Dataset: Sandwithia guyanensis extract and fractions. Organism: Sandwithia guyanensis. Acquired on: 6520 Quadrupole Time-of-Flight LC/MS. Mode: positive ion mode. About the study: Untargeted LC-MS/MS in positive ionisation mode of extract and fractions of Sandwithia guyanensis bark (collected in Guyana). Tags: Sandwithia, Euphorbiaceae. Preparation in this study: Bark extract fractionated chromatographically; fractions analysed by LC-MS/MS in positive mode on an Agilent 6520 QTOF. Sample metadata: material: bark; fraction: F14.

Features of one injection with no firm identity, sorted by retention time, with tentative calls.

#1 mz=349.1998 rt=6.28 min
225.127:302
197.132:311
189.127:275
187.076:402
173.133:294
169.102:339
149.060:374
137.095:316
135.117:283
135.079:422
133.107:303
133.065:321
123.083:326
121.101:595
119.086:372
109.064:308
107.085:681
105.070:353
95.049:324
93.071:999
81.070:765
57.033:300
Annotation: Ion C20H29O5+, likely [M+H]+ of C20H28O5; structure open.
Annotated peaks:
  57.033 C3H5O+
  81.070 C6H9+
  95.049 C6H7O+
  105.070 C8H9+
  107.085 C8H11+
  109.064 C7H9O+
  119.086 C9H11+
  121.101 C9H13+
  133.065 C9H9O+
  135.117 C10H15+
  137.095 C9H13O+
  149.060 C9H9O2+
  173.133 C13H17+
  187.076 C12H11O2+
  189.127 C13H17O+
  197.132 C15H17+

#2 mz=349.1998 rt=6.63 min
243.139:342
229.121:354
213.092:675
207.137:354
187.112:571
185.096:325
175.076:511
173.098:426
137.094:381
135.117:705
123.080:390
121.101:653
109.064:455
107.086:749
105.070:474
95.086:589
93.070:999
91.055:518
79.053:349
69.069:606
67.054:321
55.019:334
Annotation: Ion C20H29O5+, likely [M+H]+ of C20H28O5; structure open.
Annotated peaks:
  55.019 C3H3O+
  67.054 C5H7+
  69.069 C5H9+
  91.055 C7H7+
  93.070 C7H9+
  95.086 C7H11+
  105.070 C8H9+
  107.086 C8H11+
  121.101 C9H13+
  123.080 C8H11O+
  135.117 C10H15+
  175.076 C11H11O2+
  185.096 C13H13O+
  187.112 C13H15O+
  207.137 C13H19O2+
  229.121 C15H17O2+
  243.139 C16H19O2+

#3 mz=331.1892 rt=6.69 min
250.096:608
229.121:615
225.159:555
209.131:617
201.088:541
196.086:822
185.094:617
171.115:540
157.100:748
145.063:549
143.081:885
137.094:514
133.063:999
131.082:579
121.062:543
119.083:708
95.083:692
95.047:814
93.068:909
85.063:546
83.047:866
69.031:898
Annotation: Best ion formula, uncertain: C20H27O4+. Some main peaks are unassigned, so the spectrum may be mixed.

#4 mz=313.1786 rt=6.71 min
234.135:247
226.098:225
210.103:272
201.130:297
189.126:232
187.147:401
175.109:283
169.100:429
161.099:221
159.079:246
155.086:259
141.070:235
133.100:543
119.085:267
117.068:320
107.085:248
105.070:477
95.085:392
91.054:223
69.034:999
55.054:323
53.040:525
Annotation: The ion is C20H25O3+.

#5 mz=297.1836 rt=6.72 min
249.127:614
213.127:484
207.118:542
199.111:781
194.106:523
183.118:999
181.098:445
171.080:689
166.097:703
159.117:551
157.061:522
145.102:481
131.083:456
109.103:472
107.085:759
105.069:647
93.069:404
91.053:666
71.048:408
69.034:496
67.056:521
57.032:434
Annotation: The ion is C20H25O2+.

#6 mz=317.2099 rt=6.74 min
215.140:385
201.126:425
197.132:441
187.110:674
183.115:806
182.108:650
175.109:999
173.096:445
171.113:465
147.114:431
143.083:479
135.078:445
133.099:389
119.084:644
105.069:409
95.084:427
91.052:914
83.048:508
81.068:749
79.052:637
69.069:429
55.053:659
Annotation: Ion C20H29O3+, likely [M+H]+ of C20H28O3; structure open. Some main peaks are unassigned, so the spectrum may be mixed.

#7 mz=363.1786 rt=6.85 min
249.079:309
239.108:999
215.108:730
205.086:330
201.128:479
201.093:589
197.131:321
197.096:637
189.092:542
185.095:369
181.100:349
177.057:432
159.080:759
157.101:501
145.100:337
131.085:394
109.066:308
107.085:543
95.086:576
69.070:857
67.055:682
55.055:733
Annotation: Ion C20H27O6+, likely [M+H]+ of C20H26O6; structure open.
Annotated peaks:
  55.055 C4H7+
  67.055 C5H7+
  69.070 C5H9+
  95.086 C7H11+
  107.085 C8H11+
  131.085 C10H11+
  157.101 C12H13+
  159.080 C11H11O+
  189.092 C12H13O2+
  197.096 C14H13O+
  201.128 C14H17O+
  205.086 C12H13O3+
  215.108 C14H15O2+
Ranked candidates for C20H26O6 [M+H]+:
  CC(C)C1=C(O)C2=C(C(=O)C1=O)C13CCCC(C)(C(O)OC1)C3CC2O (0.42)
  CC(C)C1=C(O)C2=C(C(=O)C1=O)C13CCCC(C)(COC1O)C3CC2O (0.08)
  CC(C)C1=C(O)C2=C(C(=O)C1=O)C13CCCC(C)(C)C1C(O)C2OC3O (0.08)
  none of these (0.42)

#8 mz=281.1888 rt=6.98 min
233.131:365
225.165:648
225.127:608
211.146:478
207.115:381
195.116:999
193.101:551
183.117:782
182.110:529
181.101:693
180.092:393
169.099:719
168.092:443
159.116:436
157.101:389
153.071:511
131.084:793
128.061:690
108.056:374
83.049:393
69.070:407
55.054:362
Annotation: Best ion formula, uncertain: C20H25O+.
Annotated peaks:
  55.054 C4H7+
  69.070 C5H9+
  83.049 C5H7O+
  108.056 C7H8O+•
  128.061 C10H8+•
  153.071 C12H9+
  157.101 C12H13+
  159.116 C12H15+
  181.101 C14H13+
  182.110 C14H14+•
  183.117 C14H15+ loss of C6H10O
  193.101 C15H13+ loss of C5H12O
  195.116 C15H15+ loss of C5H10O
  225.127 C16H17O+ loss of C4H8
  225.165 C17H21+ loss of C3H4O
